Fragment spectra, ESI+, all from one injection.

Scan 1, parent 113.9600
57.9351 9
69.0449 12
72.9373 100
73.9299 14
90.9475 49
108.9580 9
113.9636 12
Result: Reads as inorganic or metal-containing ion. tR 9.1 min.

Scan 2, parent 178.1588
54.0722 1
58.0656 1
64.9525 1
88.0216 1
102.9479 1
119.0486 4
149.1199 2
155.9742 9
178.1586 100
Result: Ion formula probably C12H20N+. A better scan would help confirm this. tR 9.2 min.

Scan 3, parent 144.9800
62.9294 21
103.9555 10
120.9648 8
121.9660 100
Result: Reads as inorganic or metal-containing ion. A better scan would help confirm this. tR 9.1 min.

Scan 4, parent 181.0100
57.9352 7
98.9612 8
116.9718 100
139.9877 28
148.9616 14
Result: Reads as inorganic or metal-containing ion. tR 9.0 min.

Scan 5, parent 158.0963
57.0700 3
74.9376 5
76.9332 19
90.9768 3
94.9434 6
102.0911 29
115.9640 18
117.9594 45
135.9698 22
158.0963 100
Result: Reads as inorganic or metal-containing ion. tR 9.2 min.

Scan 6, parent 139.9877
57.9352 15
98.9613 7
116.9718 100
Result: Reads as inorganic or metal-containing ion. tR 9.5 min.

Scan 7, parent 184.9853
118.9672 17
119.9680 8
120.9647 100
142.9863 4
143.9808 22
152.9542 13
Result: Reads as inorganic or metal-containing ion. tR 9.4 min.

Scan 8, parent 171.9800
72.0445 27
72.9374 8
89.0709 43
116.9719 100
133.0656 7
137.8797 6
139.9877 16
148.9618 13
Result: No confident match or formula. tR 9.6 min.

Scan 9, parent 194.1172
58.0655 23 C3H8N+
71.9293 4
72.9375 3
111.9683 8
123.0496 3
129.9789 3
130.9661 23
131.9022 3
135.0438 67 C8H7O2+ (C3H9N lost)
148.9770 54
152.1156 3
176.0816 4
194.1164 100 C11H16NO2+ precursor
Result: Ion C11H16NO2+, likely [M]+ of C11H16NO2; structure open. tR 9.1 min.
Structure candidates for C11H16NO2 [M]+, most likely first: (3-carboxyphenyl)methyl-trimethylazanium, C[N+](C)(C)Cc1cccc(C(=O)O)c1, p=0.42; (4-carboxyphenyl)methyl-trimethylazanium, C[N+](C)(C)Cc1ccc(C(=O)O)cc1, p=0.18; other, p=0.40

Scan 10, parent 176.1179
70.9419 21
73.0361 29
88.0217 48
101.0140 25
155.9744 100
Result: Ion formula probably C10H14N3+. Much of the strong signal is not assigned to this ion. tR 9.2 min.

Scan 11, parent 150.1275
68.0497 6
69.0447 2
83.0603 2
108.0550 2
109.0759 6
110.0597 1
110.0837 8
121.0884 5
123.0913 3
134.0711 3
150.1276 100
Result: Composition C10H16N+; not identified further. tR 9.1 min.

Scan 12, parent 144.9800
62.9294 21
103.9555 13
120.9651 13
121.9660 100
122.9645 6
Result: Reads as inorganic or metal-containing ion. tR 9.6 min.

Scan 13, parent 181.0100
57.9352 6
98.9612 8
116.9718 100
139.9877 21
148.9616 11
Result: Reads as inorganic or metal-containing ion. tR 9.5 min.

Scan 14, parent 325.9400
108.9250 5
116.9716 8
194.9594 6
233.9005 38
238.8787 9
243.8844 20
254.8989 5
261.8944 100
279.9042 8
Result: Reads as inorganic or metal-containing ion. tR 9.6 min.

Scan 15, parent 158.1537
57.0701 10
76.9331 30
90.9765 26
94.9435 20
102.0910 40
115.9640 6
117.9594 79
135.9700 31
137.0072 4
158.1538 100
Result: Ion C9H20NO+, likely [M+H]+ of C9H19NO; structure open. tR 9.1 min.

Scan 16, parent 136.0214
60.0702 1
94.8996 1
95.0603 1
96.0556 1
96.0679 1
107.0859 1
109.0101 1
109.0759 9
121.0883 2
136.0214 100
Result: Mass differences fit HCN to 109.0101. tR 9.0 min.

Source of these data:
MS platform: Q Exactive
Study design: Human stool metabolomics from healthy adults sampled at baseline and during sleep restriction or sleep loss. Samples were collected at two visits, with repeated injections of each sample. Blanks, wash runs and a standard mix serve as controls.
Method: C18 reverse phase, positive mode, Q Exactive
Run type: blank
Data set: ONR Primary - Stool
Accession: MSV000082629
